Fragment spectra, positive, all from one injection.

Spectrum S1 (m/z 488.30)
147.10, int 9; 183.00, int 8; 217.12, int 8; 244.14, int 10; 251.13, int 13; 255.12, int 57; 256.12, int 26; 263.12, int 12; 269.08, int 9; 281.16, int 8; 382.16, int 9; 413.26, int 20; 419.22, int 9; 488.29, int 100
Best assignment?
Ion formula probably C26H43NNaO6+. A better scan would help confirm this. (p = 0.81). Elutes at 183 s.

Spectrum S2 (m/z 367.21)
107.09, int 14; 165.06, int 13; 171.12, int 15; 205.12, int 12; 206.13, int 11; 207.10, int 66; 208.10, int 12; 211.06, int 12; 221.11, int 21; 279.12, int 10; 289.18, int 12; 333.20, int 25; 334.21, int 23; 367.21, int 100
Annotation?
The ion is C18H32NaO6+. A better scan would help confirm this. Elutes at 223 s.

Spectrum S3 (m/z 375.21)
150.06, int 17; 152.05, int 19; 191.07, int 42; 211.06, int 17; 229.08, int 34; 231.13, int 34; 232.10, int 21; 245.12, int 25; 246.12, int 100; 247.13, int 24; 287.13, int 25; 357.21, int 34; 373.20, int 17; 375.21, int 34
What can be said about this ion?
Ion formula probably C20H32NaO5+. A better scan would help confirm this. (p = 0.75). Elutes at 224 s.

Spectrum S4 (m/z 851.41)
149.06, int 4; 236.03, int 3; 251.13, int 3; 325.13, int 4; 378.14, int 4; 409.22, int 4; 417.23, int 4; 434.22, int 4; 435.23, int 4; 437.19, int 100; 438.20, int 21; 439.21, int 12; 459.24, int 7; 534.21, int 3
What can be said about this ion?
Ion formula probably C48H60NaO12+. A better scan would help confirm this. (p = 0.73). Elutes at 234 s.
Ranked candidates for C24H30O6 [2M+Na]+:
Eplerenone, COC(=O)C1CC2=CC(=O)CCC2(C)C23OC2CC2(C)C(CCC24CCC(=O)O4)C13, p=0.30
something else, p=0.70

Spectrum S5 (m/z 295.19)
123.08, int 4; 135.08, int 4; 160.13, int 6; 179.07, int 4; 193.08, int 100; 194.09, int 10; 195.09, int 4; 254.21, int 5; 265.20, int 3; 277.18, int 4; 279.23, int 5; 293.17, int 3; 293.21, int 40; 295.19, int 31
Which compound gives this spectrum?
Ion formula probably C17H27O4+. A better scan would help confirm this. (p = 0.61). Elutes at 265 s.

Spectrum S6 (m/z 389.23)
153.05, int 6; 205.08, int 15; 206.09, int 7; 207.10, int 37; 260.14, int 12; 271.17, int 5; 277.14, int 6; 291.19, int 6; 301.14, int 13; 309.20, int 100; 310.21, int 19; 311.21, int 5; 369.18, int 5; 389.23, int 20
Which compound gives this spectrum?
Ion formula probably C21H34NaO5+. Another ion of the same compound would help confirm this. (p = 0.59). Elutes at 306 s.

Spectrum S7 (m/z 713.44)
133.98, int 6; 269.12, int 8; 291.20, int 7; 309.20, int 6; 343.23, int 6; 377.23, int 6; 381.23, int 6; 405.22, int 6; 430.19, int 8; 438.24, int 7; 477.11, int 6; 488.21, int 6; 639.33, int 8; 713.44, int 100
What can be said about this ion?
C36H66NaO12+; most likely C36H66O12 as [M+Na]+. No structure assigned. Another ion of the same compound would help confirm this. (p = 0.80). Elutes at 327 s.

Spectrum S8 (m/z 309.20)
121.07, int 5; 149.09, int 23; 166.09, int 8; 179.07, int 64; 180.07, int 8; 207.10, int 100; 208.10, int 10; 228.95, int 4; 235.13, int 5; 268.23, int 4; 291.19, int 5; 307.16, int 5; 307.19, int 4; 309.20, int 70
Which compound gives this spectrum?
C16H30NaO4+; most likely C16H30O4 as [M+Na]+. No structure assigned. A better scan would help confirm this. (p = 0.71). Elutes at 328 s.

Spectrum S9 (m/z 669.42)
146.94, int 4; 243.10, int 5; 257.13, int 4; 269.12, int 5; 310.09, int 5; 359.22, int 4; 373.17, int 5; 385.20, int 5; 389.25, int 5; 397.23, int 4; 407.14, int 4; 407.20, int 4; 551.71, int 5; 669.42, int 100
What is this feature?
Ion formula probably C34H62NaO11+. Another ion of the same compound would help confirm this. (p = 0.59). Elutes at 329 s.

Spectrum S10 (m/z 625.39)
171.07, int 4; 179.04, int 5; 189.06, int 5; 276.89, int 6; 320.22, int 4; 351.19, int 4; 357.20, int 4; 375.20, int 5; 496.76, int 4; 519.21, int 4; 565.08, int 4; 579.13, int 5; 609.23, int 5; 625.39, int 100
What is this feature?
Ion formula probably C32H58NaO10+. Another ion of the same compound would help confirm this. Elutes at 331 s.

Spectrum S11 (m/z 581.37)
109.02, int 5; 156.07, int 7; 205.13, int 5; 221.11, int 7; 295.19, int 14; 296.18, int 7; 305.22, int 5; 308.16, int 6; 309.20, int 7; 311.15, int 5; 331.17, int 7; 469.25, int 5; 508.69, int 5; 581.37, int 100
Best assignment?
Ion formula probably C30H54NaO9+. Another ion of the same compound would help confirm this. Elutes at 332 s.

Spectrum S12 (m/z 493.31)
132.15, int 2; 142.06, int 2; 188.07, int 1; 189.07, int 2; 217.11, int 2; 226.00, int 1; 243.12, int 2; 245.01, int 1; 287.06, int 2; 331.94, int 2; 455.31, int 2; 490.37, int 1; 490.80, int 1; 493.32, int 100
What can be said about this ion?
The ion is C26H46NaO7+. Another ion of the same compound would help confirm this. Elutes at 336 s.

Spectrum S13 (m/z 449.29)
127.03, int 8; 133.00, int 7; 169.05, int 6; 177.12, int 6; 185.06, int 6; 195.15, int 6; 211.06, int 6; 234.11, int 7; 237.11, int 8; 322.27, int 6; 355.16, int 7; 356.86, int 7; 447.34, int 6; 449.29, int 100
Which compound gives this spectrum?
Ion formula probably C24H42NaO6+. Another ion of the same compound would help confirm this. Elutes at 336 s.

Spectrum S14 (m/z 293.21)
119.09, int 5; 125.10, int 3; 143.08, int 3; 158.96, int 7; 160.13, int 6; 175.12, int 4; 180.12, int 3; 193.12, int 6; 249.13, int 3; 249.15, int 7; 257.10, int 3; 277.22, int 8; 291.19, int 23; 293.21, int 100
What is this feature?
Ion formula probably C18H29O3+. A better scan would help confirm this. Elutes at 340 s.

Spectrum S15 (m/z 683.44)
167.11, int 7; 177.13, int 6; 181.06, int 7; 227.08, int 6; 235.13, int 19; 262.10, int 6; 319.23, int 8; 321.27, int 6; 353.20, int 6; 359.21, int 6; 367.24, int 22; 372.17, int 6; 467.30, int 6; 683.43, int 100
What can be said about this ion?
Ion formula probably C35H64NaO11+. Another ion of the same compound would help confirm this. Elutes at 375 s.

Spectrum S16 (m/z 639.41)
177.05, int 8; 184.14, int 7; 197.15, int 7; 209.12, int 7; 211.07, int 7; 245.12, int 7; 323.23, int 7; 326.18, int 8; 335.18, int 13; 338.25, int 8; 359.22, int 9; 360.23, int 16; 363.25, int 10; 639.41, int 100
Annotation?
Likely Nonoxynol-9, CCCCCCCCCc1ccc(OCCOCCOCCOCCOCCOCCOCCOCCOCCO)cc1 or a close isomer (C33H60O10, [M+Na]+). Another ion of the same compound would help confirm this. (p = 0.78). Elutes at 377 s.

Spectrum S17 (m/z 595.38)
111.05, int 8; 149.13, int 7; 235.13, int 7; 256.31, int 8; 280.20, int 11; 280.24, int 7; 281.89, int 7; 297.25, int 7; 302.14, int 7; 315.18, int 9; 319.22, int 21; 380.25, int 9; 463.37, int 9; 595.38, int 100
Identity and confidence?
Ion formula probably C31H56NaO9+. Another ion of the same compound would help confirm this. Elutes at 379 s.

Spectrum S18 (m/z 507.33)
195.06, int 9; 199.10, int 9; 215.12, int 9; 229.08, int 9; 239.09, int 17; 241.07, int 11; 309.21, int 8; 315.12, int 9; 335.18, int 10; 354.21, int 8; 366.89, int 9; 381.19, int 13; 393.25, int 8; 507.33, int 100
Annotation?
Ion formula probably C29H47O7+. A better scan would help confirm this. Elutes at 383 s.

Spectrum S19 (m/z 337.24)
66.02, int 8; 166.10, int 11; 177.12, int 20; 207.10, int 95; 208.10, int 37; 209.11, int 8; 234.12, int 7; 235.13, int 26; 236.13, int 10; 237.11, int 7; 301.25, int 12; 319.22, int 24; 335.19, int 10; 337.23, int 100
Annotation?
C18H34NaO4+; most likely C18H34O4 as [M+Na]+. No structure assigned. A better scan would help confirm this. (p = 0.83). Elutes at 408 s.

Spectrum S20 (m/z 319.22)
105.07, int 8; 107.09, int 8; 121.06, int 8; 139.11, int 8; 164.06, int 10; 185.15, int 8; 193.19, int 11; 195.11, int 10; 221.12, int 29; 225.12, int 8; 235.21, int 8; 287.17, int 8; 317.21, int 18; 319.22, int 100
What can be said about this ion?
Ion formula probably C20H31O3+. A better scan would help confirm this. Elutes at 417 s.

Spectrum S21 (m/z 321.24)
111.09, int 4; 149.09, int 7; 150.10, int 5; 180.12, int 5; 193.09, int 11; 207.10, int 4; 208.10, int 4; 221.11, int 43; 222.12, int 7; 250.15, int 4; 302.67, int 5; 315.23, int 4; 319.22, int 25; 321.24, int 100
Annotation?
Ion formula probably C20H33O3+. A better scan would help confirm this. Elutes at 426 s.

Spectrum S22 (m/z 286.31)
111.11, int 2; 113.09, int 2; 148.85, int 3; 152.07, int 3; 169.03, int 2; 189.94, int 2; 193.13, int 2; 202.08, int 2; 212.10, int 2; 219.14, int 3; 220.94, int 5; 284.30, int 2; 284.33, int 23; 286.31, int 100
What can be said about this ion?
The ion is C18H40NO+. A better scan would help confirm this. Elutes at 429 s.

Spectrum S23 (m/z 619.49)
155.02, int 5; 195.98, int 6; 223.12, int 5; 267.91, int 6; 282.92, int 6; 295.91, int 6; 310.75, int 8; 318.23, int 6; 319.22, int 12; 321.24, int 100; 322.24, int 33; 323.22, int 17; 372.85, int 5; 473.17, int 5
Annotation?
Ion formula probably C38H67O6+. A better scan would help confirm this. (p = 0.78). Elutes at 429 s.

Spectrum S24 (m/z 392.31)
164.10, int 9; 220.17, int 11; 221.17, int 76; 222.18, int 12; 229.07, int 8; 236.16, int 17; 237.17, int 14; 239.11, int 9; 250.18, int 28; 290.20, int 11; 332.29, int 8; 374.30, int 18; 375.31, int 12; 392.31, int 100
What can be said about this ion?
Ion formula probably C24H42NO3+. A better scan would help confirm this. Elutes at 446 s.

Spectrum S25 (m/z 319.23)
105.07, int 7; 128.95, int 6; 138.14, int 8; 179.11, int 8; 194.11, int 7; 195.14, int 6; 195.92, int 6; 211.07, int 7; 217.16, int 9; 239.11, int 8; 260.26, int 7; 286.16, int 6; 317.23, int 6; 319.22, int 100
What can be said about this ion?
Ion formula probably C20H31O3+. A better scan would help confirm this. Elutes at 446 s.

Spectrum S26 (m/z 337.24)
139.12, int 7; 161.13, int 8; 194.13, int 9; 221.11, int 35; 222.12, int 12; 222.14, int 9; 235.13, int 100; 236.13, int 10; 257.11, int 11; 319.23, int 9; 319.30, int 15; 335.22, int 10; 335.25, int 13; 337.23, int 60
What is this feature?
Ion formula probably C20H33O4+. (p = 0.58). Elutes at 451 s.

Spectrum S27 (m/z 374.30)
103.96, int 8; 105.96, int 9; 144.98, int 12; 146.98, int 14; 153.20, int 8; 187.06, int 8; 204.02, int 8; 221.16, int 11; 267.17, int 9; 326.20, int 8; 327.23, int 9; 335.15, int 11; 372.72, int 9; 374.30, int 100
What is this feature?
Ion formula probably C24H40NO2+. A better scan would help confirm this. Elutes at 458 s.

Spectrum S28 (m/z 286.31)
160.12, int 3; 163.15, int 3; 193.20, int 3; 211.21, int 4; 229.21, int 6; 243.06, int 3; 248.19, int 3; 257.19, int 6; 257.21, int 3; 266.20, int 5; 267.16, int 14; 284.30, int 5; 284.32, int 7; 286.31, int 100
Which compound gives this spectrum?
Ion formula probably C18H40NO+. A better scan would help confirm this. Elutes at 460 s.

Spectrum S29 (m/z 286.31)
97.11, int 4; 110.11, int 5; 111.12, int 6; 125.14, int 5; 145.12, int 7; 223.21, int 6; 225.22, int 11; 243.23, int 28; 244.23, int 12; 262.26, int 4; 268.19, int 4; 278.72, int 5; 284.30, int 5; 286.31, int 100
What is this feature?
Ion formula probably C18H40NO+. A better scan would help confirm this. Elutes at 492 s.

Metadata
Sample origin: Cyanobacteria
Mass spectrometer: maXis
Preparation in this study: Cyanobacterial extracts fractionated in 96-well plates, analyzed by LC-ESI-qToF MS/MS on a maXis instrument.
Method: LC-ESI-qToF MS/MS, maXis
Dataset: Cyanobacteria
